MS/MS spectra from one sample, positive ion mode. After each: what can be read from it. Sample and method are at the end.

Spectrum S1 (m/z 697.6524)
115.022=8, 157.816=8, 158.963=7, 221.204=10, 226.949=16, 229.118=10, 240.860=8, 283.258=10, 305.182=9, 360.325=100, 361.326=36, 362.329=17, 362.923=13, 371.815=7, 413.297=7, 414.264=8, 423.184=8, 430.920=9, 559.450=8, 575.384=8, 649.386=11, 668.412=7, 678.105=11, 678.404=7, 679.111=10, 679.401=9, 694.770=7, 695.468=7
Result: Tentative composition C44H86N2NaO2+. This ion alone may not settle the call. Much of the strong signal is not assigned to this ion. RT 517 s.

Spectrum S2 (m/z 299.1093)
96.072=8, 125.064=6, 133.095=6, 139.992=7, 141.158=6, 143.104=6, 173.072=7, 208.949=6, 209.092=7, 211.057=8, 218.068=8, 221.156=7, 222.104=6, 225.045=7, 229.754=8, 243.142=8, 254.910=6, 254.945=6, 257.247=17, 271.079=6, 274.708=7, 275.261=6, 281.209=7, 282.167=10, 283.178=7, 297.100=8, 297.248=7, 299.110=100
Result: Tentative composition C12H20NaO7+. RT 237 s.

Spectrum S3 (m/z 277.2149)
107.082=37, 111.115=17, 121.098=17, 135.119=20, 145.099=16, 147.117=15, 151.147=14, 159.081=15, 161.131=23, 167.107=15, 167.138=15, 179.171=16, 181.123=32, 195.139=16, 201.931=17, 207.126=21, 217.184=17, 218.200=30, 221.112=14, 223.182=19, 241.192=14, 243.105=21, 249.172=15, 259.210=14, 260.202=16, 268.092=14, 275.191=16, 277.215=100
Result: Tentative composition C16H30NaO2+. This ion alone may not settle the call. RT 362 s.

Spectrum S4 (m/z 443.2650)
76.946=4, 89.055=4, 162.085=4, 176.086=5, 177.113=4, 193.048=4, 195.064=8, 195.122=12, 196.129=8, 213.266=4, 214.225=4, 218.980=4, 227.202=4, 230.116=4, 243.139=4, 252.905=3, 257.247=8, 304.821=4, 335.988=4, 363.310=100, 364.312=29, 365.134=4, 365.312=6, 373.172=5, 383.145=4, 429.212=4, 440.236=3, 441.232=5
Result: Likely CCCCCCCCCCCCOCCOCCOCCOCCOS(=O)(=O)O or a close isomer (C20H42O8S, [M+H]+). RT 379 s.
Assigned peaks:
- 195.064 C10H11O4+
- 195.122 C8H19O5+
- 227.202 C14H27O2+
- 257.247 C16H33O2+
- 363.310 C20H43O5+
Candidates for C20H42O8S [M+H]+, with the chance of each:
- CCCCCCCCCCCCOCCOCCOCCOCCOS(=O)(=O)O 72%
- none of these 28%

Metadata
Species: Homo sapiens
Instrument: maXis
Preparation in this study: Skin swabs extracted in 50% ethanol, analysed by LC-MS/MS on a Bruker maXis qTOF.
Study design: Skin swab samples were collected from 17 facial spots of one volunteer every day for 10 days to map the skin surface chemistry over time. Beauty products used by the subject were also analysed to relate skin molecules to product exposure.
Sample metadata: time: day 9; material: facial skin swab
Title: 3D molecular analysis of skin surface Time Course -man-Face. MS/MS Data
